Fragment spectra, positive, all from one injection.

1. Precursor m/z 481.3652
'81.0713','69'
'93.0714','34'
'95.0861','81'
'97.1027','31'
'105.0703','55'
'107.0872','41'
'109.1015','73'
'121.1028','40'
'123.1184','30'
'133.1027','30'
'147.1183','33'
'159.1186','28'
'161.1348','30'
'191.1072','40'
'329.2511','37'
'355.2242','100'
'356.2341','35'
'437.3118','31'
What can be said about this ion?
Fragments with one fitting formula: 109.1015 C8H13+, 105.0703 C8H9+, 95.0861 C7H11+. Observed at 5.8 min.

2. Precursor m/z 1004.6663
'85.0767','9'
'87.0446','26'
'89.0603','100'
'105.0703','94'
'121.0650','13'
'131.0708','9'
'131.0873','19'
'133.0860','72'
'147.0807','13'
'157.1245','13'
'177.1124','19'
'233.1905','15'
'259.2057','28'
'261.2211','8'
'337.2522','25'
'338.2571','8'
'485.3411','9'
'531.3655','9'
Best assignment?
Fragments with one fitting formula: 133.0860 C6H13O3+, 131.0708 C6H11O3+, 121.0650 C8H9O+, 105.0703 C8H9+, 89.0603 C4H9O2+, 87.0446 C4H7O2+, 85.0767 C4H9N2+. Observed at 5.8 min.

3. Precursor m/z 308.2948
'81.0705','18' C6H9+
'83.0861','17' C6H11+
'93.0714','5'
'95.0860','22' C7H11+
'97.1016','13' C7H13+
'109.1016','16' C8H13+
'114.0917','22' C6H12NO+
'121.1015','5'
'123.1185','7'
'128.1073','23' C7H14NO+
'135.1169','6' C10H15+
'142.1227','18' C8H16NO+
'156.1383','12' C9H18NO+
'170.1541','10' C10H20NO+
'184.1697','7' C11H22NO+
'198.1853','5' C12H24NO+
'290.1474','7'
'308.2946','100' C20H38NO+ precursor
What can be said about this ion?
Ion C20H38NO+, likely [M+H]+ of C20H37NO; structure open. Class: Fatty Acyls. (p = 0.77). Observed at 5.8 min.

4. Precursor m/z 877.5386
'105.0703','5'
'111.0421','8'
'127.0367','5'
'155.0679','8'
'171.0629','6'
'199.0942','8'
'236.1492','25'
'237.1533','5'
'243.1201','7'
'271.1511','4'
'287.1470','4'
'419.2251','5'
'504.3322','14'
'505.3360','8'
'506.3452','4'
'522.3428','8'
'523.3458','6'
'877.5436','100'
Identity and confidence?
Fragments with one fitting formula: 105.0703 C8H9+. Observed at 5.8 min.

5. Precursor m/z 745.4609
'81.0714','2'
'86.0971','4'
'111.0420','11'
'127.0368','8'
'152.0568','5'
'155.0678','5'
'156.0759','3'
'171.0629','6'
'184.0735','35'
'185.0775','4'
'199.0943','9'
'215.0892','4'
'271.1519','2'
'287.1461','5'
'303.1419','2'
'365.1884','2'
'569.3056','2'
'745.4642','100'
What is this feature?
Fragments with one fitting formula: 86.0971 C5H12N+. Observed at 5.9 min.

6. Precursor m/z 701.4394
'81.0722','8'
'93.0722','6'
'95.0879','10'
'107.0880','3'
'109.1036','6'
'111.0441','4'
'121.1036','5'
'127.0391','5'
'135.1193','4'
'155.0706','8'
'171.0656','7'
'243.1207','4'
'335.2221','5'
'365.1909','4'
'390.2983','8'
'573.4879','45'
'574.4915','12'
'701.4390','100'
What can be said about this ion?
Fragments with one fitting formula: 171.0656 C8H11O4+, 155.0706 C8H11O3+, 127.0391 C6H7O3+, 111.0441 C6H7O2+. Observed at 5.9 min.

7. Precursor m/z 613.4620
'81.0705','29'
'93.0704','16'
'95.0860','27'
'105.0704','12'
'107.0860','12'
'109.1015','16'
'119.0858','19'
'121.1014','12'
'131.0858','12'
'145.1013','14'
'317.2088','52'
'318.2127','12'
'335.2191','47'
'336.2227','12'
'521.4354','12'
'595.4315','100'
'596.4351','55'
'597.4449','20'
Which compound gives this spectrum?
Mass differences fit NH3 to 596.4351. Fragments with one fitting formula: 145.1013 C11H13+, 131.0858 C10H11+, 119.0858 C9H11+, 109.1015 C8H13+, 107.0860 C8H11+, 105.0704 C8H9+, 95.0860 C7H11+, 93.0704 C7H9+, 81.0705 C6H9+. Observed at 5.9 min.

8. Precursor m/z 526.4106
'81.0705','27' C6H9+
'83.0862','10' C6H11+
'93.0704','10' C7H9+
'95.0860','24' C7H11+
'97.1017','7' C7H13+
'109.1016','83' C8H13+
'110.1049','8'
'119.0858','10' C9H11+
'123.1171','8'
'155.1066','12' C9H15O2+
'173.1174','34' C9H17O3+
'229.1435','100' C12H21O4+
'230.1469','16'
'337.2737','80' C21H37O3+
'338.2772','21'
'441.2610','20'
'491.3731','74' C30H51O5+ (loss of H2O + NH3)
'492.3766','34'
Which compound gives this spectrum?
Ion C30H56NO6+, likely [M+NH4]+ of C30H52O6; structure open. Class: Glycerolipids. (p = 0.98). Observed at 5.9 min.

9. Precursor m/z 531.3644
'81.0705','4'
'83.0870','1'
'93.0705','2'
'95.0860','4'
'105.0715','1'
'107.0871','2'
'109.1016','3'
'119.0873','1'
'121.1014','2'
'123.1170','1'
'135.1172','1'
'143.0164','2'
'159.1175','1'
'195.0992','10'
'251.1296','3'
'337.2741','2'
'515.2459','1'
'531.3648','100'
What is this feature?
Best ion formula, uncertain: C27H56KO7+. Another ion of the same compound would help confirm this. Observed at 5.9 min.

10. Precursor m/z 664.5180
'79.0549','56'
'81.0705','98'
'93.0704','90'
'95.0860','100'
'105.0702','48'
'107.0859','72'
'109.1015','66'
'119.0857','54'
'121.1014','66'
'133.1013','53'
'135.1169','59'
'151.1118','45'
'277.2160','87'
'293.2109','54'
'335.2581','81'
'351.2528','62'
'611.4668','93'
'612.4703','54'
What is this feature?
Fragments with one fitting formula: 135.1169 C10H15+, 133.1013 C10H13+, 119.0857 C9H11+, 109.1015 C8H13+, 107.0859 C8H11+, 105.0702 C8H9+, 95.0860 C7H11+, 93.0704 C7H9+, 81.0705 C6H9+, 79.0549 C6H7+. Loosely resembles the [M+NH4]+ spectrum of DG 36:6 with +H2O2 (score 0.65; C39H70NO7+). Observed at 5.9 min.

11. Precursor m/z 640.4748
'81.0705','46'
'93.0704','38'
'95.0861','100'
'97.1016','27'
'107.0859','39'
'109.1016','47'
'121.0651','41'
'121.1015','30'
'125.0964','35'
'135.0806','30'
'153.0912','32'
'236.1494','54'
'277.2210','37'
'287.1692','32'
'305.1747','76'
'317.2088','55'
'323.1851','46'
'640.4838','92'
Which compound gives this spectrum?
Fragments with one fitting formula: 135.0806 C9H11O+, 125.0964 C8H13O+, 121.0651 C8H9O+, 109.1016 C8H13+, 107.0859 C8H11+, 97.1016 C7H13+, 95.0861 C7H11+, 93.0704 C7H9+, 81.0705 C6H9+. Observed at 5.9 min.

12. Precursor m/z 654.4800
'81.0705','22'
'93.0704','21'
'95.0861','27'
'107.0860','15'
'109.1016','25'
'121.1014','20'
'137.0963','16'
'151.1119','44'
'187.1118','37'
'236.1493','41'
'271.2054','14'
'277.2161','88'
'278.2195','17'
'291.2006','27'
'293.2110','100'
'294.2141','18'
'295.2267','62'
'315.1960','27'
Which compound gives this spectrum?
Fragments with one fitting formula: 151.1119 C10H15O+, 137.0963 C9H13O+, 109.1016 C8H13+, 107.0860 C8H11+, 95.0861 C7H11+, 93.0704 C7H9+, 81.0705 C6H9+. Observed at 5.9 min.

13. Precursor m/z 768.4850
'81.0706','9' C6H9+
'93.0704','19' C7H9+
'107.0872','7'
'111.0821','34'
'121.1014','27'
'125.0600','9' C7H9O2+
'125.0963','14' C8H13O+
'143.0704','30' C7H11O3+
'149.0962','8' C10H13O+
'167.1067','100' C10H15O2+
'168.1125','10'
'181.1224','29' C11H17O2+
'184.0734','28' C9H12O4+•
'185.1173','84' C10H17O3+
'186.1209','11'
'199.1329','24' C11H19O3+
'369.2269','21' C20H33O6+
'768.4869','32' C41H70NO12+ precursor
Annotation?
Likely Monactin, CCC1CC2CCC(O2)C(C)C(=O)OC(C)CC2CCC(O2)C(C)C(=O)OC(C)CC2CCC(O2)C(C)C(=O)OC(C)CC2CCC(O2)C(C)C(=O)O1 (C41H66O12, [M+NH4]+). Class: Macrolides and analogues. (p = 0.89). Observed at 6.0 min.
Ranked candidates for C41H66O12 [M+NH4]+: Monactin, CCC1CC2CCC(O2)C(C)C(=O)OC(C)CC2CCC(O2)C(C)C(=O)OC(C)CC2CCC(O2)C(C)C(=O)OC(C)CC2CCC(O2)C(C)C(=O)O1 (0.89); none of these (0.11)

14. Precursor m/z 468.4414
'81.0705','14' C6H9+
'83.0862','4' C6H11+
'84.0814','4' C5H10N+
'85.0655','6' C5H9O+
'95.0861','9' C7H11+
'102.0918','19' C5H12NO+
'109.1016','9' C8H13+
'123.1171','9'
'135.1169','4' C10H15+
'149.1325','3' C11H17+
'167.0703','8'
'311.2943','51' C20H39O2+
'312.2976','12'
'328.3210','10' C20H42NO2+
'368.3091','3'
'368.3524','71' C23H46NO2+
'369.3557','20'
'468.4413','100' C29H58NO3+ precursor
Which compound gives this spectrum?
Tentatively CCCCCCCCCCCCCCCCCC(=O)OCCN1C(C)(C)CC(O)CC1(C)C or a related isomer (C29H57NO3, [M+H]+). Class: Fatty Acyls. (p = 0.59). Observed at 6.0 min.
Ranked candidates for C29H57NO3 [M+H]+: CCCCCCCCCCCCCCCCCC(=O)OCCN1C(C)(C)CC(O)CC1(C)C (0.59); none of these (0.41)

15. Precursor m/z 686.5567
'81.0705','46' C6H9+
'83.0861','30' C6H11+
'93.0704','28' C7H9+
'95.0860','46' C7H11+
'97.1016','24' C7H13+
'109.1015','51' C8H13+
'121.1014','27'
'135.1168','22' C10H15+
'149.1326','22' C11H17+
'227.1277','27' C12H19O4+
'229.1434','52' C12H21O4+
'269.1746','26' C15H25O4+
'277.2161','26' C18H29O2+
'339.2892','100' C21H39O3+
'340.2926','26'
'493.3885','54'
'533.4198','54'
'534.4238','27'
What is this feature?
Best ion formula, uncertain: C39H76NO8+. Observed at 6.0 min.

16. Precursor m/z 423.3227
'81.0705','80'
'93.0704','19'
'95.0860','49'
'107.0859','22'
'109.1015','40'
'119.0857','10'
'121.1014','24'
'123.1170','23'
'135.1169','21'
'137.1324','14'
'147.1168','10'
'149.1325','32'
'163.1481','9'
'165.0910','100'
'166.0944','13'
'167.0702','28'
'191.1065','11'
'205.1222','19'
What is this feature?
Fragments with one fitting formula: 163.1481 C12H19+, 149.1325 C11H17+, 147.1168 C11H15+, 137.1324 C10H17+, 135.1169 C10H15+, 119.0857 C9H11+, 109.1015 C8H13+, 107.0859 C8H11+, 95.0860 C7H11+, 93.0704 C7H9+, 81.0705 C6H9+. Formula candidates: C24H43N2O4+, score 0.36. Observed at 6.0 min.

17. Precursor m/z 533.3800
'81.0705','6' C6H9+
'83.0871','2'
'93.0705','3' C7H9+
'95.0870','5'
'97.1027','2'
'107.0872','3'
'109.1017','3' C8H13+
'110.0729','2'
'121.1014','3'
'133.1029','2'
'135.1188','2'
'149.1346','2'
'177.0548','7' C10H9O3+
'195.0995','10' C9H16NaO3+
'251.1253','4' C12H20NaO4+
'339.2955','2'
'363.1785','2' C18H28NaO6+
'533.3796','100' C30H54NaO6+ precursor
Identity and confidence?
Best ion formula, uncertain: C30H54NaO6+. Observed at 6.0 min.

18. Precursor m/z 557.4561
'79.0549','20' C6H7+
'81.0705','97' C6H9+
'83.0870','21'
'93.0704','33' C7H9+
'95.0860','96' C7H11+
'105.0703','25' C8H9+
'107.0860','31' C8H11+
'109.1016','44' C8H13+
'119.0859','37' C9H11+
'121.1029','28'
'123.1171','27'
'133.1013','23' C10H13+
'135.1170','27' C10H15+
'137.1325','25' C10H17+
'147.1168','23' C11H15+
'149.1346','22'
'161.1325','24' C12H17+
'557.4569','100' C36H61O4+ precursor
Identity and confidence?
Best ion formula, uncertain: C36H61O4+. (p = 0.70). Observed at 6.1 min.

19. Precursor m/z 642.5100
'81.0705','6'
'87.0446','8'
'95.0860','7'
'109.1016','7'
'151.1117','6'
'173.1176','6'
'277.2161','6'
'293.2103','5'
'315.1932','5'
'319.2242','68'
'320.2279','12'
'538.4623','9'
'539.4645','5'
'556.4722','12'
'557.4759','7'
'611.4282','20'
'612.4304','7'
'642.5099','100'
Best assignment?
Fragments with one fitting formula: 173.1176 C9H17O3+, 109.1016 C8H13+, 95.0860 C7H11+, 87.0446 C4H7O2+, 81.0705 C6H9+. Observed at 6.1 min.

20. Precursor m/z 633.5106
'81.0705','99' C6H9+
'83.0862','33' C6H11+
'93.0704','50' C7H9+
'95.0861','100' C7H11+
'107.0859','36' C8H11+
'109.1015','69' C8H13+
'119.0858','29' C9H11+
'121.1014','50'
'123.1172','32'
'135.1169','34' C10H15+
'147.1189','29'
'151.1117','34' C10H15O+
'177.0548','34' C10H9O3+
'293.2111','53' C18H29O3+
'337.2742','37' C21H37O3+
'353.2682','32' C21H37O4+
'615.5001','68' C39H67O5+ (loss of H2O)
'616.5031','42'
Best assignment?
Best ion formula, uncertain: C39H69O6+. Observed at 6.2 min.

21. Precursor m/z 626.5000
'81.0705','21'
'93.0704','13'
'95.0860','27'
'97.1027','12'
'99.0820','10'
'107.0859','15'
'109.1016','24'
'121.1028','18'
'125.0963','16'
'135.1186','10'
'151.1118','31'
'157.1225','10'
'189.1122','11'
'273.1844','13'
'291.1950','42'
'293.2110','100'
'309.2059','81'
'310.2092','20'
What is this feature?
Formula candidates: C36H68NO7+, score 0.67. Assuming C36H68NO7+: main product ions: 309.2059 C18H29O4+, 293.2110 C18H29O3+, 291.1950 C18H27O3+, 273.1844 C18H25O2+, 189.1122 C9H17O4+, 157.1225 C9H17O2+, 151.1118 C10H15O+, 125.0963 C8H13O+, 109.1016 C8H13+, 107.0859 C8H11+, 95.0860 C7H11+, 93.0704 C7H9+, 81.0705 C6H9+. Observed at 6.3 min.

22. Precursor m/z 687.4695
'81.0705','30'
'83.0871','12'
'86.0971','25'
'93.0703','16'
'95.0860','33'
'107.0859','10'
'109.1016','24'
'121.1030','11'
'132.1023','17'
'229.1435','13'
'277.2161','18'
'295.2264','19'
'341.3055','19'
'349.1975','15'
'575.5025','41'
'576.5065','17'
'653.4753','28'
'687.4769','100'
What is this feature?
Fragments with one fitting formula: 132.1023 C6H14NO2+, 109.1016 C8H13+, 107.0859 C8H11+, 95.0860 C7H11+, 93.0703 C7H9+, 86.0971 C5H12N+, 81.0705 C6H9+. Observed at 6.3 min.

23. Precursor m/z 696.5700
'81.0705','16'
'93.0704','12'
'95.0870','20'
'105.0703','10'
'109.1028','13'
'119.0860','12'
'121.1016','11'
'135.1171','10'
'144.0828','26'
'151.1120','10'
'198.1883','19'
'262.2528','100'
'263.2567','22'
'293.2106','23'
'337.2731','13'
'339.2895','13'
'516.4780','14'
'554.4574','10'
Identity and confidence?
Fragments with one fitting formula: 151.1120 C10H15O+, 135.1171 C10H15+, 119.0860 C9H11+, 105.0703 C8H9+, 93.0704 C7H9+, 81.0705 C6H9+. Observed at 6.4 min.

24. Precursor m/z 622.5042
'79.0549','12' C6H7+
'81.0705','24' C6H9+
'93.0704','19' C7H9+
'95.0860','24' C7H11+
'107.0860','13' C8H11+
'109.1027','19'
'121.1014','22'
'133.1013','11' C10H13+
'135.1169','16' C10H15+
'137.0962','10' C9H13O+
'149.1325','10' C11H17+
'151.1138','10'
'217.1432','10' C11H21O4+
'277.2160','100' C18H29O2+
'278.2194','20'
'293.2110','20' C18H29O3+
'309.2422','39' C19H33O3+
'310.2453','9'
Identity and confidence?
Best ion formula, uncertain: C37H68NO6+. (p = 0.52). Observed at 6.4 min.
Ranked candidates for C37H64O6 [M+NH4]+: CCCCCC1OC1CC=CCCCCCCCC(=O)OCOC(=O)CCCCCCCC=CCC1OC1CCCCC (0.22); none of these (0.78)

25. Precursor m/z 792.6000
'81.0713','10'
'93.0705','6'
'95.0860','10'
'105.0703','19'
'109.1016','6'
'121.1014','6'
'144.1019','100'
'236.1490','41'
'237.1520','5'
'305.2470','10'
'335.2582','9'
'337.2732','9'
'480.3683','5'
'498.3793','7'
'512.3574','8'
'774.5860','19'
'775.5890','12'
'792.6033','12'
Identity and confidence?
Fragments with one fitting formula: 109.1016 C8H13+, 105.0703 C8H9+, 95.0860 C7H11+, 93.0705 C7H9+. Observed at 6.5 min.

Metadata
Sample origin: Zea mays
Instrument: Q-Exactive
Health: healthy
Method: Q-Exactive LC-MS/MS
Data set: 3D-Maize I
